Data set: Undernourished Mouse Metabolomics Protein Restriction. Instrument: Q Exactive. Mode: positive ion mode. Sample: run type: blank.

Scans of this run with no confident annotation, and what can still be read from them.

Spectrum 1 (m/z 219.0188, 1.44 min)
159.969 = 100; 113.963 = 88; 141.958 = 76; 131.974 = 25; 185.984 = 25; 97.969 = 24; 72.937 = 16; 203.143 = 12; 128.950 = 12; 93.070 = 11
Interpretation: Likely inorganic or metal-containing ion. (p = 0.80)

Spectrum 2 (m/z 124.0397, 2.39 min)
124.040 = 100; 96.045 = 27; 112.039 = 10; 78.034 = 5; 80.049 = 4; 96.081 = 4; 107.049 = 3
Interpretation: Ion C6H6NO2+, likely [M+H]+ of C6H5NO2; structure open. (p = 0.78).
Annotated peaks: 124.040 precursor | 96.045 C5H6NO+ (CO lost) | 80.049 C5H6N+ (CO2 lost) | 78.034 C5H4N+ (CH2O2 lost)

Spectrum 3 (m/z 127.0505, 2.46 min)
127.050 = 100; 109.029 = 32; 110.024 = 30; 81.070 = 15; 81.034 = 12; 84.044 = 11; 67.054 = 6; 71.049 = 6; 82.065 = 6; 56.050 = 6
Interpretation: Likely Thymine, Cc1cnc(O)nc1O (C5H6N2O2, [M+H]+).

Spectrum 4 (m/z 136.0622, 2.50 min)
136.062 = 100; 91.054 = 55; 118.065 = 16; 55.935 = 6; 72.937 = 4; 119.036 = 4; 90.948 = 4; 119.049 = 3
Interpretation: Composition C5H6N5+; not identified further.

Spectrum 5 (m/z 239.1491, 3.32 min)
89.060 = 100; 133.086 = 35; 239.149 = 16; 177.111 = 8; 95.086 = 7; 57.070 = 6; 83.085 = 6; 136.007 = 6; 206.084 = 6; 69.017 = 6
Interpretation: Likely pentaethylene glycol, OCCOCCOCCOCCOCCO (C10H22O6, [M+H]+). (p = 0.88).
Annotated peaks: 239.149 precursor | 177.111 C8H17O4+ (C2H6O2 lost) | 133.086 C6H13O3+ | 95.086 C7H11+ | 89.060 C4H9O2+ | 83.085 C6H11+ | 57.070 C4H9+
Possible structures for C10H22O6 [M+H]+ (probability): 88% pentaethylene glycol, OCCOCCOCCOCCOCCO | 12% other

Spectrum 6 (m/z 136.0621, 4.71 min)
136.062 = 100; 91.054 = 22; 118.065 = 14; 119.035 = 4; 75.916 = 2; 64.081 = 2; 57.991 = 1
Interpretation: Composition C5H6N5+; not identified further.

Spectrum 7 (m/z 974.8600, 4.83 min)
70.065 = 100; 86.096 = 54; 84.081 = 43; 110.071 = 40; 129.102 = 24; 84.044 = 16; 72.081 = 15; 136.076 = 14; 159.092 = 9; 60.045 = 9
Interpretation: Low-mass fragments fit 159.092 C10H11N2+, 136.076 C8H10NO+, 129.102 C6H13N2O+, 110.071 C5H8N3+, 86.096 C5H12N+, 84.081 C5H10N+, 84.044 C4H6NO+, 72.081 C4H10N+, 70.065 C4H8N+, 60.045 C2H6NO+. Commonly read as 110.071 (histidine immonium), 86.096 (leucine or isoleucine immonium), 84.081 (lysine or pipecolate immonium), though other structures fit.

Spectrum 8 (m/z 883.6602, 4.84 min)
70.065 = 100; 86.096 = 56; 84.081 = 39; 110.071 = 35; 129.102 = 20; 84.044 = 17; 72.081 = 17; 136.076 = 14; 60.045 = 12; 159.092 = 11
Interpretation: Low-mass fragments fit 159.092 C10H11N2+, 136.076 C8H10NO+, 129.102 C6H13N2O+, 110.071 C5H8N3+, 86.096 C5H12N+, 84.081 C5H10N+, 84.044 C4H6NO+, 72.081 C4H10N+, 70.065 C4H8N+, 60.045 C2H6NO+. Commonly read as 110.071 (histidine immonium), 86.096 (leucine or isoleucine immonium), 84.081 (lysine or pipecolate immonium), though other structures fit.

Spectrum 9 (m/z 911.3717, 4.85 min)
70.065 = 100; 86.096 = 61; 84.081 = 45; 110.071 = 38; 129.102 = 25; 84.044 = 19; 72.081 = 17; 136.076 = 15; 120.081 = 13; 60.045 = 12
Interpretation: Low-mass fragments fit 136.076 C8H10NO+, 129.102 C6H13N2O+, 120.081 C8H10N+, 110.071 C5H8N3+, 86.096 C5H12N+, 84.081 C5H10N+, 84.044 C4H6NO+, 72.081 C4H10N+, 70.065 C4H8N+, 60.045 C2H6NO+. Commonly read as 110.071 (histidine immonium), 86.096 (leucine or isoleucine immonium), 84.081 (lysine or pipecolate immonium), though other structures fit.

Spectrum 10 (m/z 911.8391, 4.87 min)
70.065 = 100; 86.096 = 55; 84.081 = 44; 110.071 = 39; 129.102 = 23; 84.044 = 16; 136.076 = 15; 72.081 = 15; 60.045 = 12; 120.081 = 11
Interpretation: Low-mass fragments fit 136.076 C8H10NO+, 129.102 C6H13N2O+, 120.081 C8H10N+, 110.071 C5H8N3+, 86.096 C5H12N+, 84.081 C5H10N+, 84.044 C4H6NO+, 72.081 C4H10N+, 70.065 C4H8N+, 60.045 C2H6NO+. Commonly read as 136.076 (tyrosine immonium), 110.071 (histidine immonium), 86.096 (leucine or isoleucine immonium), though other structures fit.

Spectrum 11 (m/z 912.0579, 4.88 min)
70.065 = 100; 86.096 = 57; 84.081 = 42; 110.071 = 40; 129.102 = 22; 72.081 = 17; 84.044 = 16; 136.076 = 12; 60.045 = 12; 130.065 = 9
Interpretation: Low-mass fragments fit 136.076 C8H10NO+, 130.065 C9H8N+, 129.102 C6H13N2O+, 110.071 C5H8N3+, 86.096 C5H12N+, 84.081 C5H10N+, 84.044 C4H6NO+, 72.081 C4H10N+, 70.065 C4H8N+, 60.045 C2H6NO+. Commonly read as 110.071 (histidine immonium), 86.096 (leucine or isoleucine immonium), 84.081 (lysine or pipecolate immonium), though other structures fit.

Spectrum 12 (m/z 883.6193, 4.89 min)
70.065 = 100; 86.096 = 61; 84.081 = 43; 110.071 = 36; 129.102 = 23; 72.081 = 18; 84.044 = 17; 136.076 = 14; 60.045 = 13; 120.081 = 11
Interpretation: Low-mass fragments fit 136.076 C8H10NO+, 129.102 C6H13N2O+, 120.081 C8H10N+, 110.071 C5H8N3+, 86.096 C5H12N+, 84.081 C5H10N+, 84.044 C4H6NO+, 72.081 C4H10N+, 70.065 C4H8N+, 60.045 C2H6NO+. Commonly read as 110.071 (histidine immonium), 86.096 (leucine or isoleucine immonium), 84.081 (lysine or pipecolate immonium), though other structures fit.

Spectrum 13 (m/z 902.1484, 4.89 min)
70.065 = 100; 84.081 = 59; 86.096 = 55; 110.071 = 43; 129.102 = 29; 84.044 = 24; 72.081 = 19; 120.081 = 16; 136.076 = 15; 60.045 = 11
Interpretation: Low-mass fragments fit 136.076 C8H10NO+, 129.102 C6H13N2O+, 120.081 C8H10N+, 110.071 C5H8N3+, 86.096 C5H12N+, 84.081 C5H10N+, 84.044 C4H6NO+, 72.081 C4H10N+, 70.065 C4H8N+, 60.045 C2H6NO+. Commonly read as 120.081 (phenylalanine immonium), 110.071 (histidine immonium), 86.096 (leucine or isoleucine immonium), though other structures fit.

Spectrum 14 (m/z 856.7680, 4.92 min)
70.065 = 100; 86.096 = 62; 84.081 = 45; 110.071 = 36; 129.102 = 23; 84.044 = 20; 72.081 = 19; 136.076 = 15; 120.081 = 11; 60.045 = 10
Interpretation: Low-mass fragments fit 136.076 C8H10NO+, 129.102 C6H13N2O+, 120.081 C8H10N+, 110.071 C5H8N3+, 86.096 C5H12N+, 84.081 C5H10N+, 84.044 C4H6NO+, 72.081 C4H10N+, 70.065 C4H8N+, 60.045 C2H6NO+. Commonly read as 136.076 (tyrosine immonium), 110.071 (histidine immonium), 86.096 (leucine or isoleucine immonium), though other structures fit.

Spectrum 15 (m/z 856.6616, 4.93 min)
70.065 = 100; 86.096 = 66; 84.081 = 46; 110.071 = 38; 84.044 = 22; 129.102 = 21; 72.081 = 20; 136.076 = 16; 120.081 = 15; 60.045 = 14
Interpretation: Low-mass fragments fit 136.076 C8H10NO+, 129.102 C6H13N2O+, 120.081 C8H10N+, 110.071 C5H8N3+, 86.096 C5H12N+, 84.081 C5H10N+, 84.044 C4H6NO+, 72.081 C4H10N+, 70.065 C4H8N+, 60.045 C2H6NO+. Commonly read as 136.076 (tyrosine immonium), 110.071 (histidine immonium), 86.096 (leucine or isoleucine immonium), though other structures fit.

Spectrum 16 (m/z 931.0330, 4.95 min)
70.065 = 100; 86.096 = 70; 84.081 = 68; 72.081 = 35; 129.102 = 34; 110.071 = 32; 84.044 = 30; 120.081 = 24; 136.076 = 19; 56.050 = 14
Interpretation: Low-mass fragments fit 136.076 C8H10NO+, 129.102 C6H13N2O+, 120.081 C8H10N+, 110.071 C5H8N3+, 86.096 C5H12N+, 84.081 C5H10N+, 84.044 C4H6NO+, 72.081 C4H10N+, 70.065 C4H8N+, 56.050 C3H6N+. Commonly read as 136.076 (tyrosine immonium), 120.081 (phenylalanine immonium), 110.071 (histidine immonium), though other structures fit.

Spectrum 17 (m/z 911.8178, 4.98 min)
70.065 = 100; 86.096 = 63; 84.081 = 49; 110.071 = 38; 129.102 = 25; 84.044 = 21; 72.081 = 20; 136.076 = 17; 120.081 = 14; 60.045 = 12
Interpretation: Low-mass fragments fit 136.076 C8H10NO+, 129.102 C6H13N2O+, 120.081 C8H10N+, 110.071 C5H8N3+, 86.096 C5H12N+, 84.081 C5H10N+, 84.044 C4H6NO+, 72.081 C4H10N+, 70.065 C4H8N+, 60.045 C2H6NO+. Commonly read as 136.076 (tyrosine immonium), 110.071 (histidine immonium), 86.096 (leucine or isoleucine immonium), though other structures fit.

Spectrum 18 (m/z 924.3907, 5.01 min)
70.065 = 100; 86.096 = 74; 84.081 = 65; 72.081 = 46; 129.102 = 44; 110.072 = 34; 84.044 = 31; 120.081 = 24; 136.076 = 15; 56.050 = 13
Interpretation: Low-mass fragments fit 136.076 C8H10NO+, 129.102 C6H13N2O+, 120.081 C8H10N+, 86.096 C5H12N+, 84.081 C5H10N+, 84.044 C4H6NO+, 72.081 C4H10N+, 70.065 C4H8N+, 56.050 C3H6N+. Commonly read as 120.081 (phenylalanine immonium), 86.096 (leucine or isoleucine immonium), 84.081 (lysine or pipecolate immonium), though other structures fit.

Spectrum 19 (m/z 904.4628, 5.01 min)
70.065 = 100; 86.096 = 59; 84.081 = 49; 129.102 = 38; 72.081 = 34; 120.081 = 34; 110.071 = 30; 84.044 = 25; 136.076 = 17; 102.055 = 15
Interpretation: Low-mass fragments fit 136.076 C8H10NO+, 129.102 C6H13N2O+, 120.081 C8H10N+, 110.071 C5H8N3+, 102.055 C4H8NO2+, 86.096 C5H12N+, 84.081 C5H10N+, 84.044 C4H6NO+, 72.081 C4H10N+, 70.065 C4H8N+. Commonly read as 136.076 (tyrosine immonium), 120.081 (phenylalanine immonium), 110.071 (histidine immonium), though other structures fit.

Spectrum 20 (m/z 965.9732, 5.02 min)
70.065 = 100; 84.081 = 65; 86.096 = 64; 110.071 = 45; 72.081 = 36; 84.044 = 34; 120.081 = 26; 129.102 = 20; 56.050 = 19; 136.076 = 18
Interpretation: Low-mass fragments fit 136.076 C8H10NO+, 129.102 C6H13N2O+, 120.081 C8H10N+, 110.071 C5H8N3+, 86.096 C5H12N+, 84.081 C5H10N+, 84.044 C4H6NO+, 72.081 C4H10N+, 70.065 C4H8N+, 56.050 C3H6N+. Commonly read as 136.076 (tyrosine immonium), 120.081 (phenylalanine immonium), 110.071 (histidine immonium), though other structures fit.

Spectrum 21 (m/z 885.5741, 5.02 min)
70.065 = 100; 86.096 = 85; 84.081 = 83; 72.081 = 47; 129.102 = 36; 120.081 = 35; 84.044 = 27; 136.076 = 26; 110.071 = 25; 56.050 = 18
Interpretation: Low-mass fragments fit 136.076 C8H10NO+, 129.102 C6H13N2O+, 120.081 C8H10N+, 110.071 C5H8N3+, 86.096 C5H12N+, 84.081 C5H10N+, 84.044 C4H6NO+, 72.081 C4H10N+, 70.065 C4H8N+, 56.050 C3H6N+. Commonly read as 136.076 (tyrosine immonium), 120.081 (phenylalanine immonium), 110.071 (histidine immonium), though other structures fit.

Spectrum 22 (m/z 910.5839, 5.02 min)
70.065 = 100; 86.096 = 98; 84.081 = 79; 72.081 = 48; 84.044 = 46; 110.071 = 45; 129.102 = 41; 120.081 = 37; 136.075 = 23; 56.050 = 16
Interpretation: Low-mass fragments fit 120.081 C8H10N+, 110.071 C5H8N3+, 86.096 C5H12N+, 84.081 C5H10N+, 84.044 C4H6NO+, 72.081 C4H10N+, 70.065 C4H8N+, 56.050 C3H6N+. Commonly read as 120.081 (phenylalanine immonium), 110.071 (histidine immonium), 86.096 (leucine or isoleucine immonium), though other structures fit.

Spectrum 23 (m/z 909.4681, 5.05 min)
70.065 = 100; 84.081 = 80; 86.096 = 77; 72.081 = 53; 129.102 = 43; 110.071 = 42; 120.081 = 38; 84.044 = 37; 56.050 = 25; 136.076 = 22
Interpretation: Low-mass fragments fit 136.076 C8H10NO+, 120.081 C8H10N+, 110.071 C5H8N3+, 86.096 C5H12N+, 84.081 C5H10N+, 84.044 C4H6NO+, 72.081 C4H10N+, 70.065 C4H8N+, 56.050 C3H6N+. Commonly read as 136.076 (tyrosine immonium), 120.081 (phenylalanine immonium), 110.071 (histidine immonium), though other structures fit.

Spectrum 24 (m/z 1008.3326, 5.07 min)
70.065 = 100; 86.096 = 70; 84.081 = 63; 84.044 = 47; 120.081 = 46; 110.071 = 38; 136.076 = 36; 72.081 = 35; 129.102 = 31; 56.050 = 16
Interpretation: Low-mass fragments fit 136.076 C8H10NO+, 129.102 C6H13N2O+, 120.081 C8H10N+, 110.071 C5H8N3+, 86.096 C5H12N+, 84.081 C5H10N+, 84.044 C4H6NO+, 72.081 C4H10N+, 70.065 C4H8N+, 56.050 C3H6N+. Commonly read as 136.076 (tyrosine immonium), 120.081 (phenylalanine immonium), 110.071 (histidine immonium), though other structures fit.

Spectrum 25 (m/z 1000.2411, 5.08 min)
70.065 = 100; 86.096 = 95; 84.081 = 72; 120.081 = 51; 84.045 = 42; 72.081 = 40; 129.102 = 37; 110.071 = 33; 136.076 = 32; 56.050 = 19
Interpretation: Low-mass fragments fit 136.076 C8H10NO+, 129.102 C6H13N2O+, 120.081 C8H10N+, 110.071 C5H8N3+, 86.096 C5H12N+, 84.081 C5H10N+, 84.045 C4H6NO+, 72.081 C4H10N+, 70.065 C4H8N+, 56.050 C3H6N+. Commonly read as 136.076 (tyrosine immonium), 120.081 (phenylalanine immonium), 110.071 (histidine immonium), though other structures fit.

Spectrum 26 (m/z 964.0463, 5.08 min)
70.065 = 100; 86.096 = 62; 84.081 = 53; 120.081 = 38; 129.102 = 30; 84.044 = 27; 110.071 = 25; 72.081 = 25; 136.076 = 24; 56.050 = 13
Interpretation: Low-mass fragments fit 136.076 C8H10NO+, 129.102 C6H13N2O+, 120.081 C8H10N+, 110.071 C5H8N3+, 86.096 C5H12N+, 84.081 C5H10N+, 84.044 C4H6NO+, 72.081 C4H10N+, 70.065 C4H8N+, 56.050 C3H6N+. Commonly read as 136.076 (tyrosine immonium), 120.081 (phenylalanine immonium), 110.071 (histidine immonium), though other structures fit.

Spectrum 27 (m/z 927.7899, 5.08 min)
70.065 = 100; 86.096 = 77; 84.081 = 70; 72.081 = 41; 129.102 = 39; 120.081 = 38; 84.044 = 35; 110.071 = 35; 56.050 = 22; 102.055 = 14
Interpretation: Low-mass fragments fit 129.102 C6H13N2O+, 120.081 C8H10N+, 110.071 C5H8N3+, 102.055 C4H8NO2+, 86.096 C5H12N+, 84.081 C5H10N+, 84.044 C4H6NO+, 72.081 C4H10N+, 70.065 C4H8N+, 56.050 C3H6N+. Commonly read as 120.081 (phenylalanine immonium), 110.071 (histidine immonium), 86.096 (leucine or isoleucine immonium), though other structures fit.

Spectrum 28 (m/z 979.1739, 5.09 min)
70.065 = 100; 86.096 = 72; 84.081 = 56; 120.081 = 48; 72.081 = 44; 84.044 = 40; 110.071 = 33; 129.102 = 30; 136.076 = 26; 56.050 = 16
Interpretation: Low-mass fragments fit 136.076 C8H10NO+, 129.102 C6H13N2O+, 120.081 C8H10N+, 110.071 C5H8N3+, 86.096 C5H12N+, 84.081 C5H10N+, 84.044 C4H6NO+, 72.081 C4H10N+, 70.065 C4H8N+, 56.050 C3H6N+. Commonly read as 136.076 (tyrosine immonium), 120.081 (phenylalanine immonium), 110.071 (histidine immonium), though other structures fit.

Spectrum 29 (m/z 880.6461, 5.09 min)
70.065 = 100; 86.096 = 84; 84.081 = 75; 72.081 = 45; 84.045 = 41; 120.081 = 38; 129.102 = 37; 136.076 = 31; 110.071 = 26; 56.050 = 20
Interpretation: Low-mass fragments fit 136.076 C8H10NO+, 129.102 C6H13N2O+, 120.081 C8H10N+, 110.071 C5H8N3+, 86.096 C5H12N+, 84.081 C5H10N+, 84.045 C4H6NO+, 72.081 C4H10N+, 70.065 C4H8N+, 56.050 C3H6N+. Commonly read as 136.076 (tyrosine immonium), 120.081 (phenylalanine immonium), 110.071 (histidine immonium), though other structures fit.

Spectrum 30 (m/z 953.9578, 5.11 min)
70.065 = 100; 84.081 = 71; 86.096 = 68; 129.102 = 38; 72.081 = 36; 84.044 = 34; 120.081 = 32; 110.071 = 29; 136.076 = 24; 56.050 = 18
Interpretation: Low-mass fragments fit 136.076 C8H10NO+, 129.102 C6H13N2O+, 120.081 C8H10N+, 110.071 C5H8N3+, 86.096 C5H12N+, 84.081 C5H10N+, 84.044 C4H6NO+, 72.081 C4H10N+, 70.065 C4H8N+, 56.050 C3H6N+. Commonly read as 136.076 (tyrosine immonium), 120.081 (phenylalanine immonium), 110.071 (histidine immonium), though other structures fit.

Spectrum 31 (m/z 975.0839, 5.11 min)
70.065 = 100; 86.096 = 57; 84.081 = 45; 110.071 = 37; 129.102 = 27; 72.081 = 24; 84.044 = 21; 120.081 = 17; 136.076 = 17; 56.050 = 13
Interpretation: Low-mass fragments fit 136.076 C8H10NO+, 129.102 C6H13N2O+, 120.081 C8H10N+, 110.071 C5H8N3+, 86.096 C5H12N+, 84.081 C5H10N+, 84.044 C4H6NO+, 72.081 C4H10N+, 70.065 C4H8N+, 56.050 C3H6N+. Commonly read as 136.076 (tyrosine immonium), 120.081 (phenylalanine immonium), 110.071 (histidine immonium), though other structures fit.

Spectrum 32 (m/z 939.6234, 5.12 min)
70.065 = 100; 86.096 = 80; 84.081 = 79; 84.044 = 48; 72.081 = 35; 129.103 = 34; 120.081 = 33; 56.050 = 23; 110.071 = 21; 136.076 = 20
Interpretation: Low-mass fragments fit 136.076 C8H10NO+, 129.103 C6H13N2O+, 120.081 C8H10N+, 110.071 C5H8N3+, 86.096 C5H12N+, 84.081 C5H10N+, 84.044 C4H6NO+, 72.081 C4H10N+, 70.065 C4H8N+, 56.050 C3H6N+. Commonly read as 136.076 (tyrosine immonium), 120.081 (phenylalanine immonium), 110.071 (histidine immonium), though other structures fit.

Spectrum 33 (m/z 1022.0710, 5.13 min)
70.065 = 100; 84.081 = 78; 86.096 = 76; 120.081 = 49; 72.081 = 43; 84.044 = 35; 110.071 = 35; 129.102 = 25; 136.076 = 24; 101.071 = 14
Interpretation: Low-mass fragments fit 136.076 C8H10NO+, 129.102 C6H13N2O+, 120.081 C8H10N+, 110.071 C5H8N3+, 101.071 C4H9N2O+, 86.096 C5H12N+, 84.081 C5H10N+, 84.044 C4H6NO+, 72.081 C4H10N+, 70.065 C4H8N+. Commonly read as 136.076 (tyrosine immonium), 120.081 (phenylalanine immonium), 110.071 (histidine immonium), though other structures fit.

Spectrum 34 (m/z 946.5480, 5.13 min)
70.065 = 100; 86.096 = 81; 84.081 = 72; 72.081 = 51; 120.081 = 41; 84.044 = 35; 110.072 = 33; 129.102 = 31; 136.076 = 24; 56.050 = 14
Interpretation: Low-mass fragments fit 136.076 C8H10NO+, 129.102 C6H13N2O+, 120.081 C8H10N+, 86.096 C5H12N+, 84.081 C5H10N+, 84.044 C4H6NO+, 72.081 C4H10N+, 70.065 C4H8N+, 56.050 C3H6N+. Commonly read as 136.076 (tyrosine immonium), 120.081 (phenylalanine immonium), 86.096 (leucine or isoleucine immonium), though other structures fit.
